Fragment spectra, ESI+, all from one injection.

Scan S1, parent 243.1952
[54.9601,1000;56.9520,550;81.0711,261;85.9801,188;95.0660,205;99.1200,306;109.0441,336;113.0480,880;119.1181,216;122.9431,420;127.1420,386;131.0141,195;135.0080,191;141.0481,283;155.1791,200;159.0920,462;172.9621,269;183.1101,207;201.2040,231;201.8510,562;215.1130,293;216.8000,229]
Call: Tentative composition C14H27O3+. Another ion of the same compound would help confirm this. Some main peaks are unassigned, so the spectrum may be mixed. It comes off at 3.8 min.

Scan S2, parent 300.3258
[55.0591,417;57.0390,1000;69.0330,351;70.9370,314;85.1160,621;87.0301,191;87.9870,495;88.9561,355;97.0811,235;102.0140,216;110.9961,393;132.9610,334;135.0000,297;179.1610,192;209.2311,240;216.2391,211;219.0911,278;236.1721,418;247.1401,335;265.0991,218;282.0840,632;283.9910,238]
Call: Formula: undetermined. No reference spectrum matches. It comes off at 3.8 min.

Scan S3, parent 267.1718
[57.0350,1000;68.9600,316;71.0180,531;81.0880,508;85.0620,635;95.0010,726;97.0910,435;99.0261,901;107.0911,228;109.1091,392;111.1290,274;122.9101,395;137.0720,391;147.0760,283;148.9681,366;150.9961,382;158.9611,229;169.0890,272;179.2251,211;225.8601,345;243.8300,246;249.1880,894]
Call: Formula: undetermined. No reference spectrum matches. It comes off at 3.9 min.

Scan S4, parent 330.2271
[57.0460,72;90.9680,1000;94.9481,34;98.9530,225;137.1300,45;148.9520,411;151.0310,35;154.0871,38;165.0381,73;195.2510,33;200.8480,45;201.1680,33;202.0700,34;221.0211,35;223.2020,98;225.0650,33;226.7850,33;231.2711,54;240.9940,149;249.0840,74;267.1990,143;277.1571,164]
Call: Tentative composition C17H32NO5+. A better scan would help confirm this. Some main peaks are unassigned, so the spectrum may be mixed. It comes off at 3.8 min.

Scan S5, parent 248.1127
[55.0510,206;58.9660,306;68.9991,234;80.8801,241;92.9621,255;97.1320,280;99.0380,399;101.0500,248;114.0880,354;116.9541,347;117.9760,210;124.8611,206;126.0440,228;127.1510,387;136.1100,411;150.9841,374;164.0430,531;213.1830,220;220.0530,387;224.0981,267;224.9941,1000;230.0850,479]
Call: Tentative composition C10H18NO6+. It comes off at 3.8 min.

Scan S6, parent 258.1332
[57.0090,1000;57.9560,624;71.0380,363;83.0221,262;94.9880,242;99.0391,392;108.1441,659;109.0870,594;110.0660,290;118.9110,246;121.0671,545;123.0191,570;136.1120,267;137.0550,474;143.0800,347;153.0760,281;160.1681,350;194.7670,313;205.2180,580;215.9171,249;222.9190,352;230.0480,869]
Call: Formula: undetermined. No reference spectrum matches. It comes off at 3.8 min.

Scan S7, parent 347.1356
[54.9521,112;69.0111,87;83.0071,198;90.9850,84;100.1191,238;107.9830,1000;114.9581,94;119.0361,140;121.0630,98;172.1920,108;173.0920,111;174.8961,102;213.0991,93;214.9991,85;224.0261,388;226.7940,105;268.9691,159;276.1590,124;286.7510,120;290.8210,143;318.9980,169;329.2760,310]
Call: Formula: undetermined. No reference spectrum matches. It comes off at 3.9 min.

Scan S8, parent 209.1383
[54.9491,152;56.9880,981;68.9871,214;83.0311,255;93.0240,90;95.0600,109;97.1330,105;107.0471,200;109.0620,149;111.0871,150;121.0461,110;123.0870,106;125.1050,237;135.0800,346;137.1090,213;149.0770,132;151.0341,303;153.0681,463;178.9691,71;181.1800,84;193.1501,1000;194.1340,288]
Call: Formula: undetermined. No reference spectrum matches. It comes off at 3.8 min.

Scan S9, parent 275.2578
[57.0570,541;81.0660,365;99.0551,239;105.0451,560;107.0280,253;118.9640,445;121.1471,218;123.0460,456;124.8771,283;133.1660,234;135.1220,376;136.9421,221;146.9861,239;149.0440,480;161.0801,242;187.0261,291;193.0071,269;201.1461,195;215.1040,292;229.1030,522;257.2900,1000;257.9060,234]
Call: Formula: undetermined. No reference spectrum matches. It comes off at 3.8 min.

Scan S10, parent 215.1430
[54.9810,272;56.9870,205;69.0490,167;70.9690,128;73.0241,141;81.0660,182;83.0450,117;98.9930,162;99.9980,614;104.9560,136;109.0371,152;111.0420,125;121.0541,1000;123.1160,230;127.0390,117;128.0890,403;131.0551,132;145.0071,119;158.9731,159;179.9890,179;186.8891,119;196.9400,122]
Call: Tentative composition C15H19O+. Another ion of the same compound would help confirm this. Some main peaks are unassigned, so the spectrum may be mixed. It comes off at 3.9 min.

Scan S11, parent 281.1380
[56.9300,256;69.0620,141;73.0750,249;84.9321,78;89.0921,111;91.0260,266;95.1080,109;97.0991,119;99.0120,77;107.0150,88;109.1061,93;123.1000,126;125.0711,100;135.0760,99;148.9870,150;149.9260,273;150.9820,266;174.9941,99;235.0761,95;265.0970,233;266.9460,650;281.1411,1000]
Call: Formula: undetermined. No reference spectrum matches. It comes off at 3.8 min.

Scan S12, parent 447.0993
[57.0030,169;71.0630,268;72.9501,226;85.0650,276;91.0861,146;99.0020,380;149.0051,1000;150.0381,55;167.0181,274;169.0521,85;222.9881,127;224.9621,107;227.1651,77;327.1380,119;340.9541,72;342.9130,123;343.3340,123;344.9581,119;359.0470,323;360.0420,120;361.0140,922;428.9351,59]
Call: Formula: undetermined. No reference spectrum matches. It comes off at 3.8 min.

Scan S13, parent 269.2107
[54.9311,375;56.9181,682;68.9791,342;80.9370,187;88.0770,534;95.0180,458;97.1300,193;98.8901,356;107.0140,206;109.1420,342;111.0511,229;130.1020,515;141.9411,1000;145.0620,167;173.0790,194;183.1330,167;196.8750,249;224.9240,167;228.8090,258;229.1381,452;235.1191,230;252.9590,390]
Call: Tentative composition C16H29O3+. A better scan would help confirm this. Some main peaks are unassigned, so the spectrum may be mixed. It comes off at 3.8 min.

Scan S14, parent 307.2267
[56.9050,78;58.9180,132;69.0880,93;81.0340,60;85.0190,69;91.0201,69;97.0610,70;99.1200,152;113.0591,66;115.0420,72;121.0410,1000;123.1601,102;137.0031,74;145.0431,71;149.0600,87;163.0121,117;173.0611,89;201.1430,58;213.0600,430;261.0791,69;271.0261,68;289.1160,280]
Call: Tentative composition C19H31O3+. Some main peaks are unassigned, so the spectrum may be mixed. It comes off at 3.9 min.

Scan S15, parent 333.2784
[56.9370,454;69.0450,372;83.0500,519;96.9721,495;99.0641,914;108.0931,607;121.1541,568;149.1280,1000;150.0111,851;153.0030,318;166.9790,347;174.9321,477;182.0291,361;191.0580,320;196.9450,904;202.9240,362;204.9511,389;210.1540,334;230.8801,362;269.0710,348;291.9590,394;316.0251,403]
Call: Formula: undetermined. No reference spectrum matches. It comes off at 3.8 min.

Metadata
Sample origin: Homo sapiens
Instrument: Orbitrap Eclipse
Sample: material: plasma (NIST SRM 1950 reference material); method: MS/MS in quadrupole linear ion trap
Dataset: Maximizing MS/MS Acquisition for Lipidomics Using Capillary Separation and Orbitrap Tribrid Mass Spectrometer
